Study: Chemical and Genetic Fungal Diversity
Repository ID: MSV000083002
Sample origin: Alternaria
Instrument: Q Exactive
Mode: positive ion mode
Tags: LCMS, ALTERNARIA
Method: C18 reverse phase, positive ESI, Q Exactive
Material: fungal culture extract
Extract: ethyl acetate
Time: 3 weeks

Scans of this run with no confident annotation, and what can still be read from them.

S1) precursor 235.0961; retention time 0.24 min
84.960 168
149.011 190
161.096 203 "C11H13O+"
174.067 117 "C11H10O2+•"
175.075 332 "C11H11O2+"
185.059 169 "C12H9O2+"
189.091 369 "C12H13O2+"
191.070 347 "C11H11O3+"
193.050 111 "C10H9O4+"
207.065 206 "C11H11O4+"
212.936 167
213.097 75
216.950 180
217.049 90
217.085 1000 "C13H13O3+"
230.946 80
231.107 97
235.096 787 "C13H15O4+ (precursor)"
Result: C13H15O4+; most likely C13H14O4 as [M+H]+. No structure assigned. (p = 0.87)

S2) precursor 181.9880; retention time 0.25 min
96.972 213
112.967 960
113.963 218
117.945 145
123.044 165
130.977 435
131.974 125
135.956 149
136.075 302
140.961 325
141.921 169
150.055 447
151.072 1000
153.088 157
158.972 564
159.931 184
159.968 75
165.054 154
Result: Reads as inorganic or metal-containing ion. A better scan would help confirm this. (p = 0.78)

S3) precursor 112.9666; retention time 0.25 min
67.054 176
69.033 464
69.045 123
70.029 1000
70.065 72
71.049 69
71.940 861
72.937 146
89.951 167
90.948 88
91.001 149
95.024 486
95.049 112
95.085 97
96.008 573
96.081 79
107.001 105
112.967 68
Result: No confident match or formula.

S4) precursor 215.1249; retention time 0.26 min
76.076 90 "C3H10NO+"
97.051 21
116.107 154
139.072 1000
151.072 403
153.088 66
171.098 42
172.096 62
183.099 46 "C6H11N6O+"
215.125 390 "C7H15N6O2+ (precursor)"
Result: [M+H]+ of C7H14N6O2; best candidate, uncertain: 2-N,4-N-bis(methoxymethyl)-1,3,5-triazine-2,4,6-triamine, COCNc1nc(N)nc(NCOC)n1. Class: Triazines. (p = 0.67).
Structure candidates for C7H14N6O2 [M+H]+, most likely first: 2-N,4-N-bis(methoxymethyl)-1,3,5-triazine-2,4,6-triamine, COCNc1nc(N)nc(NCOC)n1 67%; 2-N,2-N-bis(methoxymethyl)-1,3,5-triazine-2,4,6-triamine, COCN(COC)c1nc(N)nc(N)n1 10%; something else 23%

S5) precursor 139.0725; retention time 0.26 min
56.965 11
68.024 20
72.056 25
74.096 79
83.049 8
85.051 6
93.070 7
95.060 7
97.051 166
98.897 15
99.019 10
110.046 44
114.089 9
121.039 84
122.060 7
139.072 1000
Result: Ion formula probably C4H7N6+. Possibly formed in the source. (p = 0.51)

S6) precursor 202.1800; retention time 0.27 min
57.070 7
62.060 119 "C2H8NO+"
85.065 19 "C5H9O+"
102.091 329 "C5H12NO+"
103.094 9
123.117 19 "C9H15+"
139.072 42
146.117 14 "C7H16NO2+"
161.029 22
179.990 7
202.180 1000 "C11H24NO2+ (precursor)"
Result: [M+H]+ of C11H23NO2, probably 4-Hydroxy-1-(2-hydroxyethyl)-2,2,6,6-tetramethylpiperidine, CC1(C)CC(O)CC(C)(C)N1CCO. Class: Piperidines. (p = 0.78).
Structure candidates for C11H23NO2 [M+H]+, most likely first: 4-Hydroxy-1-(2-hydroxyethyl)-2,2,6,6-tetramethylpiperidine, CC1(C)CC(O)CC(C)(C)N1CCO 78%; 1-(2-hydroxyethyl)-2,2,5,6-tetramethylpiperidin-4-ol, CC1C(O)CC(C)(C)N(CCO)C1C 4%; 1-(2-hydroxyethyl)-2,2,5,5-tetramethylpiperidin-4-ol, CC1(C)CN(CCO)C(C)(C)CC1O 4%; something else 14%

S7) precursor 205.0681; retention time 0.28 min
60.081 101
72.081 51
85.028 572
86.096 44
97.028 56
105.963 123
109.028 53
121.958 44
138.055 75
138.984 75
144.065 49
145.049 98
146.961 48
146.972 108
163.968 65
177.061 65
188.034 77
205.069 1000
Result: Likely Mannitol, OCC(O)C(O)C(O)C(O)CO or a close isomer (C6H14O6, [M+Na]+).

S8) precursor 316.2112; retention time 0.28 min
57.070 21
81.070 25
84.081 32 "C5H10N+"
85.065 48 "C5H9O+"
99.044 20
102.091 75 "C5H12NO+"
115.039 36 "C5H7O3+"
116.107 50 "C6H14NO+"
123.117 64 "C9H15+"
144.065 19
159.065 152 "C7H11O4+"
175.990 17
176.091 214 "C7H14NO4+"
216.123 724 "C10H18NO4+"
217.126 47
219.082 41
260.148 18
316.211 1000 "C16H30NO5+ (precursor)"
Result: [M+H]+ of C16H29NO5; best candidate, uncertain: COC(=O)CCC(=O)OCCN1C(C)(C)CC(O)CC1(C)C. (p = 0.64).
Structure candidates for C16H29NO5 [M+H]+, most likely first: COC(=O)CCC(=O)OCCN1C(C)(C)CC(O)CC1(C)C 64%; C=C(CC(=O)OC)OOCCN1C(C)(C)CC(O)CC1(C)C 6%; COC(=O)CCC(=O)OCCN1C(C)(C)CCC(O)C1(C)C 3%; something else 27%

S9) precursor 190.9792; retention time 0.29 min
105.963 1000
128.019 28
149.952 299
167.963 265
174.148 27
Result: Reads as inorganic or metal-containing ion. (p = 0.80)

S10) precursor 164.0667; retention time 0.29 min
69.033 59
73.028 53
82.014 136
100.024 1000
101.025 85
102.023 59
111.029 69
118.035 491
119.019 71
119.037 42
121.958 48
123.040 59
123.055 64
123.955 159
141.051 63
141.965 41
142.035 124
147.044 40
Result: By mass alone: 73.028 C3H5O2+, 69.033 C4H5O+.

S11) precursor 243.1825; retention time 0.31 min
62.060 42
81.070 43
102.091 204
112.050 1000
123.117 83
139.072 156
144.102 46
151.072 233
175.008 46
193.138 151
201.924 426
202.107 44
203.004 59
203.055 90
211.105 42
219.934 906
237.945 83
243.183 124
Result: By mass alone: 123.117 C9H15+, 112.050 C4H6N3O+, 102.091 C5H12NO+.

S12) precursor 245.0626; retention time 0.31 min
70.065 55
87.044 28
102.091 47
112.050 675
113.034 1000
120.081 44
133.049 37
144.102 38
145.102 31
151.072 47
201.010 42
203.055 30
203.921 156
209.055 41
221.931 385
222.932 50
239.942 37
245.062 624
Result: Ion formula probably C8H14NaO7+. This ion alone may not settle the call. Much of the strong signal is not assigned to this ion.

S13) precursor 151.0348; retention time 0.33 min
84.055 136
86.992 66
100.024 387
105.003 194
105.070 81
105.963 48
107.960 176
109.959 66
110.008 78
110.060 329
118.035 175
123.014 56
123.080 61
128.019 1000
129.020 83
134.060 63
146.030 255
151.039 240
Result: Probably not a sample metabolite as such: magnesium adduct ion, MgC5H7N2O2+. A better scan would help confirm this. (p = 0.77)

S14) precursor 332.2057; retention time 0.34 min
81.070 330 "C6H9+"
93.070 275 "C7H9+"
95.049 178 "C6H7O+"
95.085 328 "C7H11+"
107.049 1000 "C7H7O+"
109.101 689 "C8H13+"
123.044 517 "C7H7O2+"
135.117 308 "C10H15+"
141.054 178 "C7H9O3+"
149.060 176 "C9H9O2+"
182.045 312 "C8H8NO4+"
193.002 312
268.046 319
269.011 610
286.057 441
287.055 860
291.063 292
319.153 325
Result: Ion formula probably C16H30NO6+. A better scan would help confirm this. (p = 0.79)

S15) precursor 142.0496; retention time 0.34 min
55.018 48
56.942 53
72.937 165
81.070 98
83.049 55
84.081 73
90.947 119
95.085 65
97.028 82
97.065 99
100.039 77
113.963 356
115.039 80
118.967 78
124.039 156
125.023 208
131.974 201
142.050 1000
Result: The ion is C6H8NO3+. A better scan would help confirm this.

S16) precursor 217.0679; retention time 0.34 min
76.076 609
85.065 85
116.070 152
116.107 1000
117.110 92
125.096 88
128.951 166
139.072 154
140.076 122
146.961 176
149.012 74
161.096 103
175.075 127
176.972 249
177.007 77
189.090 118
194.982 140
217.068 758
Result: Ion formula probably C7H14NaO6+. A better scan would help confirm this.

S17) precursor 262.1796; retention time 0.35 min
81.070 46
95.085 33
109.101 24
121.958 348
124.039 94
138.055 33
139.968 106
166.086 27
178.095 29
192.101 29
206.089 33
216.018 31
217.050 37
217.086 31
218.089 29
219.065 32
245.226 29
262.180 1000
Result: The ion is C16H24NO2+. A better scan would help confirm this.

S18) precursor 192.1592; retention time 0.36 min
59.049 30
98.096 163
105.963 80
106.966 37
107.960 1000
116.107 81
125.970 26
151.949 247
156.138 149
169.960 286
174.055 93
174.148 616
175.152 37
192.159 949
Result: C9H22NO3+; most likely C9H21NO3 as [M+H]+. No structure assigned.

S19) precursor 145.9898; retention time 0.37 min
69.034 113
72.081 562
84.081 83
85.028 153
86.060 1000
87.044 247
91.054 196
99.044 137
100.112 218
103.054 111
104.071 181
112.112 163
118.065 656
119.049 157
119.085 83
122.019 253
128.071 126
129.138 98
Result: Unassigned.

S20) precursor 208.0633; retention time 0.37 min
56.050 64 "C3H6N+"
74.024 55 "C2H4NO2+"
84.960 92
98.060 296 "C5H8NO+"
108.044 56 "C6H6NO+"
120.081 117
123.973 244
124.073 83
135.044 103
144.065 1000 "C6H10NO3+"
148.075 61
149.023 127
151.039 83
166.053 101 "C5H12NO3S+"
167.070 59
167.963 78
185.973 118
208.065 58 "C7H14NO4S+ (precursor)"
Result: C7H14NO4S+; most likely C7H13NO4S as [M+H]+. No structure assigned. Class: Carboxylic acids and derivatives. A better scan would help confirm this. (p = 0.91)

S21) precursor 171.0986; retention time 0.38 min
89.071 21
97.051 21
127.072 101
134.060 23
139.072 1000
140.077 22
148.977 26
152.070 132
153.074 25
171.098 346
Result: [M+H]+ of C5H10N6O, probably 2-N-(methoxymethyl)-1,3,5-triazine-2,4,6-triamine, COCNc1nc(N)nc(N)n1. Class: Triazines. (p = 0.73).
Structure candidates for C5H10N6O [M+H]+, most likely first: 2-N-(methoxymethyl)-1,3,5-triazine-2,4,6-triamine, COCNc1nc(N)nc(N)n1 73%; something else 27%

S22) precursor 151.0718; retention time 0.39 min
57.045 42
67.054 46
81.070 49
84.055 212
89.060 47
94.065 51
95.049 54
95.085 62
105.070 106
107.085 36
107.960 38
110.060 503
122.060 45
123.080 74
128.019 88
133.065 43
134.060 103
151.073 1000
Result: By mass alone: 122.060 C7H8NO+, 95.085 C7H11+, 89.060 C4H9O2+, 84.055 C3H6N3+, 81.070 C6H9+, 67.054 C5H7+, 57.045 C2H5N2+.

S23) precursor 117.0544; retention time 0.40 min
56.050 43
57.034 1000 "C3H5O+"
57.070 164
58.065 93
59.073 66
61.029 206 "C2H5O2+"
70.065 73
71.049 61 "C4H7O+"
72.081 156
75.044 36
76.075 35
84.044 44
86.096 59
98.060 32
98.096 42
100.075 48
100.112 42
117.054 409 "C5H9O3+ (precursor)"
Result: C5H9O3+; most likely C5H8O3 as [M+H]+. No structure assigned. (p = 0.84)

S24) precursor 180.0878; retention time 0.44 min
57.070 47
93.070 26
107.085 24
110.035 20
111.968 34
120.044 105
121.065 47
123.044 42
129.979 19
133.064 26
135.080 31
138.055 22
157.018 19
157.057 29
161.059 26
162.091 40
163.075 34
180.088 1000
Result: By mass alone: 138.055 C7H8NO2+, 135.080 C9H11O+, 123.044 C7H7O2+, 121.065 C8H9O+, 110.035 C4H4N3O+, 107.085 C8H11+.

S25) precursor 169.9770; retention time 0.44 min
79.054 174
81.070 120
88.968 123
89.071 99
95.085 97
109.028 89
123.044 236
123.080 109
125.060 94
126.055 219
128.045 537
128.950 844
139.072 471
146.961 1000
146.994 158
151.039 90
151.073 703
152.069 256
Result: Probably not a sample metabolite as such: iron adduct ion, FeC4H6N2O2+. A better scan would help confirm this. (p = 0.86)
